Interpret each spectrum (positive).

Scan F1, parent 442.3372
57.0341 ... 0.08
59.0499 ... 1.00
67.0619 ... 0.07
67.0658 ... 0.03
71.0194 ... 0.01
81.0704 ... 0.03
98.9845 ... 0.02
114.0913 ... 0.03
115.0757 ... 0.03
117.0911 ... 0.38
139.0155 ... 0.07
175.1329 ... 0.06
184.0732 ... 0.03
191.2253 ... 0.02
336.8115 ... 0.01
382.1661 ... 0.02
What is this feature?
[M+NH4]+ of C21H44O8, probably PPG (7), CC(O)COC(C)COC(C)COC(C)COC(C)COC(C)COC(C)CO. Estimated probability 0.83. It comes off at 5.4 min.
Candidates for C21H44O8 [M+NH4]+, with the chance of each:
- PPG (7), CC(O)COC(C)COC(C)COC(C)COC(C)COC(C)COC(C)CO (0.83)
- CC(O)COCC(C)OCC(C)OCC(C)OCC(C)OCC(C)OCC(C)O (0.03)
- none of these (0.14)
Peak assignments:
- 175.1329: C9H19O3+
- 117.0911: C6H13O2+
- 59.0499: C3H7O+
- 57.0341: C3H5O+

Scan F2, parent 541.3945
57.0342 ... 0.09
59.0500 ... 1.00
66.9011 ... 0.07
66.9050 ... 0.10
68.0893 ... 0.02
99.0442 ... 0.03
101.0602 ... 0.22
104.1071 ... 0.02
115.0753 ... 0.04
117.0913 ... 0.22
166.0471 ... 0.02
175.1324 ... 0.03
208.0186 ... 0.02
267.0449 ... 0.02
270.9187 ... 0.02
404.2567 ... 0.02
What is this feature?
[M+H]+ of C27H56O10, probably PPG (9), CC(O)COC(C)COC(C)COC(C)COC(C)COC(C)COC(C)COC(C)COC(C)CO. Estimated probability 0.71. It comes off at 4.6 min.
Candidates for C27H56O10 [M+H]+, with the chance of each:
- PPG (9), CC(O)COC(C)COC(C)COC(C)COC(C)COC(C)COC(C)COC(C)COC(C)CO (0.71)
- none of these (0.29)
Peak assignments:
- 117.0913: C6H13O2+
- 101.0602: C5H9O2+
- 59.0500: C3H7O+
- 57.0342: C3H5O+

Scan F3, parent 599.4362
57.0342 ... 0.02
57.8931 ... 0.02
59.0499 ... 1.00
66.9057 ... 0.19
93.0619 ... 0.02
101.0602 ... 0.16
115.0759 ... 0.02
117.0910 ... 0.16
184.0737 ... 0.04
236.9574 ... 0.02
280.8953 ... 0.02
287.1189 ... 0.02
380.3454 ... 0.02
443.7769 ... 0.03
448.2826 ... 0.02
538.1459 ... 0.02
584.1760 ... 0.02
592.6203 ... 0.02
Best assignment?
[M+H]+ of C30H62O11; a weak lead is CC(O)COC(C)COC(C)COC(C)COC(C)COCC(C)OCC(C)OCC(C)OCC(C)OCC(C)O or something close to it. Estimated probability 0.52. It comes off at 5.5 min.
Candidates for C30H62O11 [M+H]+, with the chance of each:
- PPG (10), CC(O)COC(C)COC(C)COC(C)COC(C)COC(C)COC(C)COC(C)COC(C)COC(C)CO (0.30)
- CC(O)COC(C)COC(C)COC(C)COC(C)COCC(C)OCC(C)OCC(C)OCC(C)OCC(C)O (0.13)
- none of these (0.57)
Peak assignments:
- 117.0910: C6H13O2+
- 101.0602: C5H9O2+
- 59.0499: C3H7O+

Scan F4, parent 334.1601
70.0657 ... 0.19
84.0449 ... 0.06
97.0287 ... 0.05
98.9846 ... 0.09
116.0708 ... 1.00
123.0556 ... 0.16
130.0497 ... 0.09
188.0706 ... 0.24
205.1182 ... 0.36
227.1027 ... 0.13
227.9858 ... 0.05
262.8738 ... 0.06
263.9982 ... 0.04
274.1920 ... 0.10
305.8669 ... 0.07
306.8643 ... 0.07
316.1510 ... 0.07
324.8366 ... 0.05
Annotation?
Ion formula probably C13H24N3O7+. Estimated probability 0.64. It comes off at 4.7 min.
Peak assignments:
- 316.1510: C13H22N3O6+ loss of H2O
- 227.1027: C10H15N2O4+ loss of C3H9NO3
- 205.1182: C8H17N2O4+ loss of C5H7NO3
- 188.0706: C11H10NO2+ loss of C2H14N2O5
- 130.0497: C5H8NO3+
- 123.0556: C6H7N2O+
- 116.0708: C5H10NO2+
- 97.0287: C5H5O2+
- 84.0449: C4H6NO+
- 70.0657: C4H8N+

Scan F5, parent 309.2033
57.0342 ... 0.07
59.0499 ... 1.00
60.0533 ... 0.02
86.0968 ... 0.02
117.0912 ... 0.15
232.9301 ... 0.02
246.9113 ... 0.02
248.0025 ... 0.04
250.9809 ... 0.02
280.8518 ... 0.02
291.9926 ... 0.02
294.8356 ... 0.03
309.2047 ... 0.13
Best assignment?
Ion formula probably C16H30NaO4+. This spectrum alone may not be enough to confirm it. Estimated probability 0.67. It comes off at 4.7 min.
Candidates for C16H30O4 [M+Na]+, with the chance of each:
- 2,2,4-Trimethyl-1,3-pentadienol diisobutyrate, CC(C)C(=O)OCC(C)(C)C(OC(=O)C(C)C)C(C)C (0.43)
- (3-butanoyloxy-2,2,4-trimethylpentyl) butanoate, CCCC(=O)OCC(C)(C)C(OC(=O)CCC)C(C)C (0.04)
- 2,4,4-trimethylpentane-1,3-diyl bis(2-methylpropanoate), CC(C)C(=O)OCC(C)C(OC(=O)C(C)C)C(C)(C)C (0.04)
- none of these (0.49)
Peak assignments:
- 309.2047: C16H30NaO4+ (precursor)
- 117.0912: C6H13O2+ loss of C10H17NaO2
- 59.0499: C3H7O+
- 57.0342: C3H5O+

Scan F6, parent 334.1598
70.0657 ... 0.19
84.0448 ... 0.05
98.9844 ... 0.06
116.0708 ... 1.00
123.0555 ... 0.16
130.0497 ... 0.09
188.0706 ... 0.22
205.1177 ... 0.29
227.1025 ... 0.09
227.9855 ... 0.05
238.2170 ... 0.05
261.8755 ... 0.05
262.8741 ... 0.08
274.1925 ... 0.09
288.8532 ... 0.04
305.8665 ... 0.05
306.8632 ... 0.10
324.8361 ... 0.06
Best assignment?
Ion formula probably C13H24N3O7+. Estimated probability 0.64. It comes off at 5.3 min.
Peak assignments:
- 227.1025: C10H15N2O4+ loss of C3H9NO3
- 188.0706: C11H10NO2+ loss of C2H14N2O5
- 130.0497: C5H8NO3+
- 123.0555: C6H7N2O+
- 116.0708: C5H10NO2+
- 84.0448: C4H6NO+
- 70.0657: C4H8N+

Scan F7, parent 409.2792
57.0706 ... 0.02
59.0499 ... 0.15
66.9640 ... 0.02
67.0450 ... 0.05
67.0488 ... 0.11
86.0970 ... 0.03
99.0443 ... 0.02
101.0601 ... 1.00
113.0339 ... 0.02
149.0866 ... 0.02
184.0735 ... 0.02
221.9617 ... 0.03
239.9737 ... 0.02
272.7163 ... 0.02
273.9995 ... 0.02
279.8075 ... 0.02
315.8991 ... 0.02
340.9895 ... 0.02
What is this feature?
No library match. Formula candidates: C20H41O8+ (score 0.20, explains 35%). By mass alone: 101.0601 C5H9O2+. It comes off at 5.4 min.

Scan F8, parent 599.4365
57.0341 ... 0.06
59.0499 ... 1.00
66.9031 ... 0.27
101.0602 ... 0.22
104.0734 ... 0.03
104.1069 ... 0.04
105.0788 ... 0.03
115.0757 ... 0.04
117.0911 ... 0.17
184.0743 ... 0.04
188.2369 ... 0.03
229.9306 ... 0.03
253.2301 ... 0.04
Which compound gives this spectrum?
[M+H]+ of C30H62O11; a weak lead is CC(O)COC(C)COC(C)COC(C)COC(C)COCC(C)OCC(C)OCC(C)OCC(C)OCC(C)O or something close to it. Estimated probability 0.52. It comes off at 4.8 min.
Candidates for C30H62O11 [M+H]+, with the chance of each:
- PPG (10), CC(O)COC(C)COC(C)COC(C)COC(C)COC(C)COC(C)COC(C)COC(C)COC(C)CO (0.30)
- CC(O)COC(C)COC(C)COC(C)COC(C)COCC(C)OCC(C)OCC(C)OCC(C)OCC(C)O (0.13)
- none of these (0.57)
Peak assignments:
- 117.0911: C6H13O2+
- 115.0757: C6H11O2+
- 101.0602: C5H9O2+
- 59.0499: C3H7O+
- 57.0341: C3H5O+

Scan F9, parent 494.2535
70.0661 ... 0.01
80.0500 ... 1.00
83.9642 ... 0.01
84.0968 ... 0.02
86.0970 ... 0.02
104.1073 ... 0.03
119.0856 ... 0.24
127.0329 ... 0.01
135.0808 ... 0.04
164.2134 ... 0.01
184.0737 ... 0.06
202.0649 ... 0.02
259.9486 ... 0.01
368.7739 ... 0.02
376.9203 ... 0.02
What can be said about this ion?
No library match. Formula candidates: C29H36NO6+ (score 0.85, explains 67%). Under C29H36NO6+: peaks explained: 119.0856 C9H11+, 80.0500 C5H6N+. It comes off at 5.5 min.

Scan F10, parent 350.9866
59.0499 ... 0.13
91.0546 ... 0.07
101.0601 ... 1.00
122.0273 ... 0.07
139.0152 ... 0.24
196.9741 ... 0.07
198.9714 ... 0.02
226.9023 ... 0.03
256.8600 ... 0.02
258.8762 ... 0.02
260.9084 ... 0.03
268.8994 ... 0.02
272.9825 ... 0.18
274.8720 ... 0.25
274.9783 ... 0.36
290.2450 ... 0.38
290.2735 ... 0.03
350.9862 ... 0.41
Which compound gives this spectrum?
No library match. Formula: undetermined. By mass alone: 101.0601 C5H9O2+, 91.0546 C7H7+, 59.0499 C3H7O+. It comes off at 5.2 min.

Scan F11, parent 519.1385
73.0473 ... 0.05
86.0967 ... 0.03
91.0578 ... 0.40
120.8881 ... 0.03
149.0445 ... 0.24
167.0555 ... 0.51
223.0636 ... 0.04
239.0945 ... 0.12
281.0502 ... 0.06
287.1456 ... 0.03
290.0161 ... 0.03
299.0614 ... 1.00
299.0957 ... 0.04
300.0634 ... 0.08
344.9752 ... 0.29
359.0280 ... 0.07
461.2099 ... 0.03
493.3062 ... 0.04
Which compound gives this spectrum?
Likely siloxane background ion. Estimated probability 0.95. It comes off at 5.4 min.

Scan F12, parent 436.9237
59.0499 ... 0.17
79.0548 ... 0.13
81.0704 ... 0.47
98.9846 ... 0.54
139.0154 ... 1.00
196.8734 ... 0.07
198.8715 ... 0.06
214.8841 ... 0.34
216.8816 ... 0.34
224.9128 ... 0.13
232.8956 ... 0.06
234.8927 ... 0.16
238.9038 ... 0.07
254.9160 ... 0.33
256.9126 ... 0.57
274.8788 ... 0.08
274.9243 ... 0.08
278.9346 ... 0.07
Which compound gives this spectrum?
Likely inorganic or metal-containing ion. Estimated probability 0.80. It comes off at 4.9 min.

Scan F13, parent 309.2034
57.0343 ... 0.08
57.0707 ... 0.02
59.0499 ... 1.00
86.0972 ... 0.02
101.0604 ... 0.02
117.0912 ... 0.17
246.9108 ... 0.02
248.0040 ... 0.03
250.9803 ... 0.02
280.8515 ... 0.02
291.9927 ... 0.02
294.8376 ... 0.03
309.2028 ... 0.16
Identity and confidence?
Ion formula probably C16H30NaO4+. This spectrum alone may not be enough to confirm it. Estimated probability 0.66. It comes off at 5.3 min.
Peak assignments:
- 309.2028: C16H30NaO4+ (precursor)
- 117.0912: C6H13O2+ loss of C10H17NaO2
- 59.0499: C3H7O+
- 57.0343: C3H5O+

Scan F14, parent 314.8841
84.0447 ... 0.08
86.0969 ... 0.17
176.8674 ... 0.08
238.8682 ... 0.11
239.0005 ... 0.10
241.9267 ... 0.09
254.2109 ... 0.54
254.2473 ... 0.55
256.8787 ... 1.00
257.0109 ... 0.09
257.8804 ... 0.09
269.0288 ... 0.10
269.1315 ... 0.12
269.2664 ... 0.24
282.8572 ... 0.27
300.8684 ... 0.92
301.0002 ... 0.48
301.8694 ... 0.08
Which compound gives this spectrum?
Likely inorganic or metal-containing ion. Estimated probability 0.80. It comes off at 5.1 min.

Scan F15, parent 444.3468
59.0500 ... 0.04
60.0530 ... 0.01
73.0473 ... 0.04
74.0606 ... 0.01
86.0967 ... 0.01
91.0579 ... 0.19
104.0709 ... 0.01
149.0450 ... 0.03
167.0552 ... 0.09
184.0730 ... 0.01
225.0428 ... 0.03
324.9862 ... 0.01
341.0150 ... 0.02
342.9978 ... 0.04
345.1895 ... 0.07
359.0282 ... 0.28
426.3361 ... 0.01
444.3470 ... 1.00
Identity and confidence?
Likely siloxane background ion. Estimated probability 0.95. It comes off at 4.9 min.

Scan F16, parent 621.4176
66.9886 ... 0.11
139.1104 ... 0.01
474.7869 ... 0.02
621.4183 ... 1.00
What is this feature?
The ion is C30H62NaO11+. Another ion of the same compound would help confirm this. It comes off at 4.9 min.

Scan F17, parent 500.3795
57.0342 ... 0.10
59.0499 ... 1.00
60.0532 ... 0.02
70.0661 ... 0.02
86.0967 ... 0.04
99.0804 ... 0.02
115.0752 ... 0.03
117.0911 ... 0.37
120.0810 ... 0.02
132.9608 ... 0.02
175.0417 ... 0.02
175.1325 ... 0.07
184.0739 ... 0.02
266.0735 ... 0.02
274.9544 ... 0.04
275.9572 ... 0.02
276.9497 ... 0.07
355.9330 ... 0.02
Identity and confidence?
[M+NH4]+ of C24H50O9, probably PPG (8), CC(O)COC(C)COC(C)COC(C)COC(C)COC(C)COC(C)COC(C)CO. Likely class: Organooxygen compounds. Estimated probability 0.71. It comes off at 4.7 min.
Candidates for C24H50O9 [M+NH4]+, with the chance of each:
- PPG (8), CC(O)COC(C)COC(C)COC(C)COC(C)COC(C)COC(C)COC(C)CO (0.71)
- CC(O)COC(C)COC(C)COC(C)COCC(C)OCC(C)OCC(C)OCC(C)O (0.06)
- none of these (0.23)
Peak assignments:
- 175.1325: C9H19O3+
- 117.0911: C6H13O2+
- 59.0499: C3H7O+
- 57.0342: C3H5O+

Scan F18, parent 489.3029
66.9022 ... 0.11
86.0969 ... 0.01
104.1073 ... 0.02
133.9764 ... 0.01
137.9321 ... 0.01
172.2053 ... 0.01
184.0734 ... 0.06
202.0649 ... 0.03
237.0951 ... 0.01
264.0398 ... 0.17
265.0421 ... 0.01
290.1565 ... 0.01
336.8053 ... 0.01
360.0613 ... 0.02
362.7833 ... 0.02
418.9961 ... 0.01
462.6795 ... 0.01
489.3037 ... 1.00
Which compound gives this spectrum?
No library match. Formula: undetermined. By mass alone: 104.1073 C5H14NO+, 86.0969 C5H12N+. It comes off at 4.7 min.

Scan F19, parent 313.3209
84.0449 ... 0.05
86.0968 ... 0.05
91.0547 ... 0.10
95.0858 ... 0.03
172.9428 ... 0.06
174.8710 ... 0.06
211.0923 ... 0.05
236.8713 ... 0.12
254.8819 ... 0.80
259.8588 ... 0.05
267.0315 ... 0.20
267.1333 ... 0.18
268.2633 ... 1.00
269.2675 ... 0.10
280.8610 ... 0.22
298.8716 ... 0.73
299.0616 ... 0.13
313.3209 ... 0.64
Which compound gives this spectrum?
[M+H]+ of C19H40N2O; probably N-[3-(dimethylamino)propyl]tetradecanamide, CCCCCCCCCCCCCC(=O)NCCCN(C)C or a near isomer. Much of the strong signal is not assigned to this ion. It comes off at 5.2 min.

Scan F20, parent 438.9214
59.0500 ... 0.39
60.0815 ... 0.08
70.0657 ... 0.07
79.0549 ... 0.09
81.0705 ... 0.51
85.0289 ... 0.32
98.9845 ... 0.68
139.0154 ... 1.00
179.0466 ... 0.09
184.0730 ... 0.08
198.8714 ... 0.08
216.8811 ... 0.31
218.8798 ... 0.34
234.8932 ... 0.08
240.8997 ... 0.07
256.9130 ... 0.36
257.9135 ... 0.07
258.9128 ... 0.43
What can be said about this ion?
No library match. Formula: undetermined. By mass alone: 85.0289 C4H5O2+, 81.0705 C6H9+, 79.0549 C6H7+, 70.0657 C4H8N+, 60.0815 C3H10N+. Commonly read as 85.0289 (the acylcarnitine marker), though other structures fit. It comes off at 4.9 min.

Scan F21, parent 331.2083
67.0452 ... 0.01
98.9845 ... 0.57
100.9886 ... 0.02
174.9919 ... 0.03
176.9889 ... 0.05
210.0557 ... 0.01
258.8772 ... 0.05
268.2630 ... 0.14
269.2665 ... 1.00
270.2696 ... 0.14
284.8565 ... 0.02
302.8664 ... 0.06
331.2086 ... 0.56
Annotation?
The ion is C15H32NaO6+. Another ion of the same compound would help confirm this. Much of the strong signal is not assigned to this ion. It comes off at 5.1 min.

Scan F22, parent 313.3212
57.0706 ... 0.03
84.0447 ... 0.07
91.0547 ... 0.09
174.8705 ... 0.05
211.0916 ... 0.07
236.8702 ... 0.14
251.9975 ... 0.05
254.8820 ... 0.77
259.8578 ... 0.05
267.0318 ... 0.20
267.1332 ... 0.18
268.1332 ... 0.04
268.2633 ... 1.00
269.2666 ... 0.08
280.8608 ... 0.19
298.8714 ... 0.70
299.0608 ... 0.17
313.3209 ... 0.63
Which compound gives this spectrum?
[M+H]+ of C19H40N2O; a weak lead is N-[3-(dimethylamino)propyl]tetradecanamide, CCCCCCCCCCCCCC(=O)NCCCN(C)C or something close to it. Much of the strong signal is not assigned to this ion. It comes off at 4.8 min.

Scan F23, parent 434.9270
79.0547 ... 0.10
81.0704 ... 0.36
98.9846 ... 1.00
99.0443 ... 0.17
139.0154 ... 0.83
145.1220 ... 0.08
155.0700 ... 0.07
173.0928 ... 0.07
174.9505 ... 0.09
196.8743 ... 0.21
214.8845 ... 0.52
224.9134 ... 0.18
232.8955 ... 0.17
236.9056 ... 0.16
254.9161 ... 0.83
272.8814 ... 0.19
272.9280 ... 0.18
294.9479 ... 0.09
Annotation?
Likely inorganic or metal-containing ion. Estimated probability 0.80. It comes off at 5.0 min.

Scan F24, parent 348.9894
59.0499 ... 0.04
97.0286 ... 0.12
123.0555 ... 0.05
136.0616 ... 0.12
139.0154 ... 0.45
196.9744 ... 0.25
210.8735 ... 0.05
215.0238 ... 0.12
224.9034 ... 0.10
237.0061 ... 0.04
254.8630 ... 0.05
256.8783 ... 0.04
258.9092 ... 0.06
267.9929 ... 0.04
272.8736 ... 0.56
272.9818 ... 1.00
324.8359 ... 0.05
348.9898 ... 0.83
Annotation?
[M+Na]+ of C9H18Cl3O4P; probably Tris(1-chloro-2-propyl)phosphate, CC(CCl)OP(=O)(OC(C)CCl)OC(C)CCl or a near isomer. Estimated probability 0.80. It comes off at 5.3 min.
Candidates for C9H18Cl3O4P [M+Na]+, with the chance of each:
- Tris(1-chloro-2-propyl)phosphate, CC(CCl)OP(=O)(OC(C)CCl)OC(C)CCl (0.49)
- Tris(3-chloropropyl) phosphate, O=P(OCCCCl)(OCCCCl)OCCCCl (0.07)
- Tris(2-chloropropyl) phosphate, CC(Cl)COP(=O)(OCC(C)Cl)OCC(C)Cl (0.06)
- bis(1-chloropropan-2-yl) 2-chloropropyl phosphate, CC(Cl)COP(=O)(OC(C)CCl)OC(C)CCl (0.06)
- none of these (0.32)
Peak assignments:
- 348.9898: C9H18Cl3NaO4P+ (precursor)
- 272.9818: C6H13Cl2NaO4P+ loss of C3H5Cl
- 224.9034: C3H5Cl3O3P+ loss of C6H13NaO
- 59.0499: C3H7O+

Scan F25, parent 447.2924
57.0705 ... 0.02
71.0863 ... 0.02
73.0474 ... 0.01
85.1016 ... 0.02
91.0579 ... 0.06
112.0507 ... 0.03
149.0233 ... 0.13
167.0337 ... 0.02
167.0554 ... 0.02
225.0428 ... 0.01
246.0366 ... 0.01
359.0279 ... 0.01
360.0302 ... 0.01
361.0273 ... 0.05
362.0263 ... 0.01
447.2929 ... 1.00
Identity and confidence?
The ion is C21H44NaO8+. Another ion of the same compound would help confirm this. It comes off at 5.2 min.

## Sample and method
Species: Bathymodiolus childressi
Instrument: Q Exactive
Preparation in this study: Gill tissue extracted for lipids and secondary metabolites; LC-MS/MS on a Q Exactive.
Material: gill tissue
Project: Bathymodiolus comp
Tags: metabolomics
